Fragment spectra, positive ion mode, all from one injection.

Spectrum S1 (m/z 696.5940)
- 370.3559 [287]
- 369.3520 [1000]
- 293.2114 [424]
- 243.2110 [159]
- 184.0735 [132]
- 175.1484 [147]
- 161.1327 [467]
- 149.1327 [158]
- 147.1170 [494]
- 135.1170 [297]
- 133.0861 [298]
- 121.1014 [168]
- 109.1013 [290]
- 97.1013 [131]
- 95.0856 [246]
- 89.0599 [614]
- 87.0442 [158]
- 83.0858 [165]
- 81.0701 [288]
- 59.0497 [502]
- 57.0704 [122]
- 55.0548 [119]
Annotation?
Fragments with one fitting formula: 161.1327 C12H17+, 149.1327 C11H17+, 147.1170 C11H15+, 135.1170 C10H15+, 133.0861 C6H13O3+, 121.1014 C9H13+, 109.1013 C8H13+, 97.1013 C7H13+, 95.0856 C7H11+, 89.0599 C4H9O2+, 87.0442 C4H7O2+, 83.0858 C6H11+, 81.0701 C6H9+, 59.0497 C3H7O+, 57.0704 C4H9+. Often a marker: 133.0861 (polyethylene glycol unit), 89.0599 (polyethylene glycol unit); isomers are possible. Retention time: 373 s.

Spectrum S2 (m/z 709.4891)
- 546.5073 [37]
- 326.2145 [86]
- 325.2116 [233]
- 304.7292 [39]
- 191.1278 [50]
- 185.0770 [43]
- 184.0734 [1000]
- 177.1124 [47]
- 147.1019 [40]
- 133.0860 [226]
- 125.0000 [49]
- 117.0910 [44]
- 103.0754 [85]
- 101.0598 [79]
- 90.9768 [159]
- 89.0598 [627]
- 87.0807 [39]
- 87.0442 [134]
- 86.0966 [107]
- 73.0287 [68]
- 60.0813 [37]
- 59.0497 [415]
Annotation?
Fragments with one fitting formula: 133.0860 C6H13O3+, 103.0754 C5H11O2+, 101.0598 C5H9O2+, 89.0598 C4H9O2+, 87.0442 C4H7O2+, 86.0966 C5H12N+, 73.0287 C3H5O2+, 59.0497 C3H7O+. Often a marker: 133.0860 (polyethylene glycol unit), 89.0598 (polyethylene glycol unit); isomers are possible. Retention time: 389 s.

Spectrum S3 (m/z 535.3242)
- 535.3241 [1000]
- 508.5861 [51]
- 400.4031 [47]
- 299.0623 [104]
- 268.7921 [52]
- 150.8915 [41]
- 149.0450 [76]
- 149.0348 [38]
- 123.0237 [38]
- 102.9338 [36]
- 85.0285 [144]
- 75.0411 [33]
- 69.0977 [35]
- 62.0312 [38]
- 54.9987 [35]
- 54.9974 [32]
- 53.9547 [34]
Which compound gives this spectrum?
Tentative composition C28H48NaO8+. Another ion of the same compound would help confirm this. Retention time: 392 s.

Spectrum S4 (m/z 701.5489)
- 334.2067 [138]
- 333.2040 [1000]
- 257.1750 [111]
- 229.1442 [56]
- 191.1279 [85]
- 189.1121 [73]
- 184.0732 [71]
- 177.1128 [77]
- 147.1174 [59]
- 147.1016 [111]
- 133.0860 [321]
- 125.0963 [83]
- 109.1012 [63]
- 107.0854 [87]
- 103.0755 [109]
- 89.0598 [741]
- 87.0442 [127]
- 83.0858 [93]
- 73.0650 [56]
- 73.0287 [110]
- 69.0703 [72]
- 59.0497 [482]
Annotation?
Fragments with one fitting formula: 147.1174 C11H15+, 147.1016 C7H15O3+, 133.0860 C6H13O3+, 125.0963 C8H13O+, 109.1012 C8H13+, 107.0854 C8H11+, 103.0755 C5H11O2+, 89.0598 C4H9O2+, 87.0442 C4H7O2+, 83.0858 C6H11+, 73.0650 C4H9O+, 73.0287 C3H5O2+, 69.0703 C5H9+. Often a marker: 133.0860 (polyethylene glycol unit), 89.0598 (polyethylene glycol unit); isomers are possible. Retention time: 398 s.

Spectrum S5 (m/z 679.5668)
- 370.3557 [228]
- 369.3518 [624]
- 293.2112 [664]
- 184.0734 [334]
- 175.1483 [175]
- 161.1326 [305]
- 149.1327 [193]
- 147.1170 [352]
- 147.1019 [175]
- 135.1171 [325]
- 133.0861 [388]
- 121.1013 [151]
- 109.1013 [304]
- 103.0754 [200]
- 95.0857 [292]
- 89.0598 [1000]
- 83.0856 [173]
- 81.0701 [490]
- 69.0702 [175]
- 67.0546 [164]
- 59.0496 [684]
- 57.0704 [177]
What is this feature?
Fragments with one fitting formula: 161.1326 C12H17+, 149.1327 C11H17+, 147.1170 C11H15+, 147.1019 C7H15O3+, 135.1171 C10H15+, 133.0861 C6H13O3+, 121.1013 C9H13+, 109.1013 C8H13+, 103.0754 C5H11O2+, 95.0857 C7H11+, 89.0598 C4H9O2+, 83.0856 C6H11+, 81.0701 C6H9+, 69.0702 C5H9+, 67.0546 C5H7+, 59.0496 C3H7O+, 57.0704 C4H9+. Often a marker: 133.0861 (polyethylene glycol unit), 89.0598 (polyethylene glycol unit); isomers are possible. Retention time: 407 s.

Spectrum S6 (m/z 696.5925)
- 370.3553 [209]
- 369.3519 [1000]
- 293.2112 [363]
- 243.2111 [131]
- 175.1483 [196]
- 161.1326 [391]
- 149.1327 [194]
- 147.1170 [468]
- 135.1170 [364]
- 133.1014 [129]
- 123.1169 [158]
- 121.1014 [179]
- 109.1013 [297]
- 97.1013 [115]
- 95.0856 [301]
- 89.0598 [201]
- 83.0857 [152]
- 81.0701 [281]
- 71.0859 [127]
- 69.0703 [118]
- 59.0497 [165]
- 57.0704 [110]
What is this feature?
Ion C45H78NO4+, likely [M+NH4]+ of C45H74O4; structure open. Likely class: Steroids and steroid derivatives. (p = 0.87). Retention time: 411 s.
Peaks:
- m/z 57.0704 C4H9+
- m/z 59.0497 C3H7O+
- m/z 69.0703 C5H9+
- m/z 71.0859 C5H11+
- m/z 81.0701 C6H9+
- m/z 83.0857 C6H11+
- m/z 95.0856 C7H11+
- m/z 97.1013 C7H13+
- m/z 109.1013 C8H13+
- m/z 121.1014 C9H13+
- m/z 123.1169 C9H15+
- m/z 133.1014 C10H13+
- m/z 135.1170 C10H15+
- m/z 147.1170 C11H15+
- m/z 149.1327 C11H17+
- m/z 161.1326 C12H17+
- m/z 175.1483 C13H19+
- m/z 243.2111 C18H27+
- m/z 293.2112 C18H29O3+
- m/z 369.3519 C27H45+

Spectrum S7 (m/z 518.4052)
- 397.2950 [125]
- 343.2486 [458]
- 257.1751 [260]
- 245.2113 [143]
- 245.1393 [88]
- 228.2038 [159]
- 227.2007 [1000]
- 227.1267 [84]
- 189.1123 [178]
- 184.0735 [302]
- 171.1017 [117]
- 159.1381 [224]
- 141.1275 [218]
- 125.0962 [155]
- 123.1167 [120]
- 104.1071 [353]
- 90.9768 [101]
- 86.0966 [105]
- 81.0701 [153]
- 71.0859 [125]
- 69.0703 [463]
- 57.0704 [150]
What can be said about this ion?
Candidate ion formulas, none certain: C28H56NO7+ (score 0.75, explains 89%). If C28H56NO7+: peaks explained: 343.2486 C19H35O5+, 257.1751 C14H25O4+, 245.2113 C14H29O3+, 245.1393 C12H21O5+, 227.2007 C14H27O2+, 189.1123 C9H17O4+, 171.1017 C9H15O3+, 159.1381 C9H19O2+, 141.1275 C9H17O+, 125.0962 C8H13O+, 123.1167 C9H15+, 81.0701 C6H9+, 71.0859 C5H11+, 69.0703 C5H9+, 57.0704 C4H9+. Retention time: 411 s.

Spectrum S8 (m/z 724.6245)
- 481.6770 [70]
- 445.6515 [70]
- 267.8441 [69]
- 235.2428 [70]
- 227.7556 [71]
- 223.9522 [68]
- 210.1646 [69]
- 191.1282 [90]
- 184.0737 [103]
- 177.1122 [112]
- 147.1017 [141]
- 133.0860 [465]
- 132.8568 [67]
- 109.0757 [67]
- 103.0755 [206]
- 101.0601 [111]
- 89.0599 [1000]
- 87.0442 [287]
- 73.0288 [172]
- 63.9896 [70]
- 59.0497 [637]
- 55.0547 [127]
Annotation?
Fragments with one fitting formula: 147.1017 C7H15O3+, 133.0860 C6H13O3+, 109.0757 C6H9N2+, 103.0755 C5H11O2+, 101.0601 C5H9O2+, 89.0599 C4H9O2+, 87.0442 C4H7O2+, 73.0288 C3H5O2+, 59.0497 C3H7O+, 55.0547 C4H7+. Often a marker: 133.0860 (polyethylene glycol unit), 89.0599 (polyethylene glycol unit); isomers are possible. Retention time: 416 s.

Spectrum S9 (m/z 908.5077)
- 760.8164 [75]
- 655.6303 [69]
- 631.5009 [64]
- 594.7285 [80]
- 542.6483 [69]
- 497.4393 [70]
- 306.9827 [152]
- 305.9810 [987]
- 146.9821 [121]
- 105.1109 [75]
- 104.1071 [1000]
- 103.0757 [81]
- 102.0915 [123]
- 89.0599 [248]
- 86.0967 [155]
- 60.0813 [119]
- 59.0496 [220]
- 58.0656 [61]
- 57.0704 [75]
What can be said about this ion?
Fragments with one fitting formula: 104.1071 C5H14NO+, 103.0757 C5H11O2+, 102.0915 C5H12NO+, 89.0599 C4H9O2+, 86.0967 C5H12N+, 60.0813 C3H10N+, 59.0496 C3H7O+, 58.0656 C3H8N+, 57.0704 C4H9+. Often a marker: 104.1071 (choline), 89.0599 (polyethylene glycol unit), 86.0967 (leucine or isoleucine immonium); isomers are possible. Retention time: 417 s.

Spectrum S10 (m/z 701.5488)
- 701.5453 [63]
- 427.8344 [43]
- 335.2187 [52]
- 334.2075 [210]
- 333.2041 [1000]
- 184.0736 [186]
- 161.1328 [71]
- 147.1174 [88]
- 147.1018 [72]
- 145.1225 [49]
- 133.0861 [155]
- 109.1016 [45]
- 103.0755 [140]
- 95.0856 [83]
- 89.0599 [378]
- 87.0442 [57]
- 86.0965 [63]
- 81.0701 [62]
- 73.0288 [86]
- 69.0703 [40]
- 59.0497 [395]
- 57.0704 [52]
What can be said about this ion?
Ion C45H74NaO4+, likely [M+Na]+ of C45H74O4; structure open. Another ion of the same compound would help confirm this. (p = 0.80). Retention time: 420 s.
Peaks:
- m/z 57.0704 C4H9+
- m/z 59.0497 C3H7O+
- m/z 73.0288 C3H5O2+
- m/z 81.0701 C6H9+
- m/z 87.0442 C4H7O2+
- m/z 95.0856 C7H11+
- m/z 103.0755 C5H11O2+
- m/z 109.1016 C8H13+
- m/z 145.1225 C8H17O2+
- m/z 147.1018 C7H15O3+
- m/z 147.1174 C11H15+
- m/z 161.1328 C12H17+
- m/z 184.0736 C9H12O4+•
- m/z 333.2041 C18H30NaO4+
- m/z 701.5453 precursor

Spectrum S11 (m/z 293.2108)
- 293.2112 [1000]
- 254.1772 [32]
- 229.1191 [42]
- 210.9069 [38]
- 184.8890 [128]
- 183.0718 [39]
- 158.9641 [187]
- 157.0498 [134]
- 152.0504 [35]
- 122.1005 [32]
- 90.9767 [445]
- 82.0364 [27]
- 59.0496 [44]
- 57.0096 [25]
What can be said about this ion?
Fragments with one fitting formula: 59.0496 C3H7O+. Retention time: 429 s.

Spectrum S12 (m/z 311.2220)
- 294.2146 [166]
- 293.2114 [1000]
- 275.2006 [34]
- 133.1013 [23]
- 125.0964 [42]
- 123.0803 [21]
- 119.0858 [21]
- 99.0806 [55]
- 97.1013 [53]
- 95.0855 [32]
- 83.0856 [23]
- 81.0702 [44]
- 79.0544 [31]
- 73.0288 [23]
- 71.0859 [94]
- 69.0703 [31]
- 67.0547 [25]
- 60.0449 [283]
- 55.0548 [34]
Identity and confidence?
Ion C18H31O4+, likely [M+H]+ of C18H30O4; structure open. (p = 0.82). Retention time: 434 s.
Peaks:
- m/z 71.0859 C5H11+
- m/z 81.0702 C6H9+
- m/z 97.1013 C7H13+
- m/z 99.0806 C6H11O+
- m/z 125.0964 C8H13O+
- m/z 293.2114 C18H29O3+ loss of H2O

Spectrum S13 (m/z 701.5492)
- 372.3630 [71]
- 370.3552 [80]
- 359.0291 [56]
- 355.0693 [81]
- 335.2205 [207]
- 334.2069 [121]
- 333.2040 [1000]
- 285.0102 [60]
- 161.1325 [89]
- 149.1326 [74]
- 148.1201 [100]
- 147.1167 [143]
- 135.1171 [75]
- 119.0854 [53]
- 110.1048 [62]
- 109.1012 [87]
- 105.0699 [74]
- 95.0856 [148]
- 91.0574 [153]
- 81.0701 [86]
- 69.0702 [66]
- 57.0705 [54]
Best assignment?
Ion C45H74NaO4+, likely [M+Na]+ of C45H74O4; structure open. Likely class: Steroids and steroid derivatives. Another ion of the same compound would help confirm this. (p = 0.81). Retention time: 452 s.
Peaks:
- m/z 57.0705 C4H9+
- m/z 69.0702 C5H9+
- m/z 81.0701 C6H9+
- m/z 95.0856 C7H11+
- m/z 105.0699 C8H9+
- m/z 109.1012 C8H13+
- m/z 119.0854 C9H11+
- m/z 135.1171 C10H15+
- m/z 147.1167 C11H15+
- m/z 149.1326 C11H17+
- m/z 161.1325 C12H17+
- m/z 333.2040 C18H30NaO4+
- m/z 335.2205 C18H32NaO4+

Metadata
Species: Mus musculus
Instrument: Q Exactive
Preparation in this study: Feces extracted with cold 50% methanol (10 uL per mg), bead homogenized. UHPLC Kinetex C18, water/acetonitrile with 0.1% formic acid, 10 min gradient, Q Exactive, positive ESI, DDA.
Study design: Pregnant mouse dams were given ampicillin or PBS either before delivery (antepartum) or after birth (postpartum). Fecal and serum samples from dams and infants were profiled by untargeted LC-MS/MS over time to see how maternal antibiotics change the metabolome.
Material: serum
Method: C18 positive mode DDA Q Exactive
Study: Maternal Infant Mouse Antibiotics
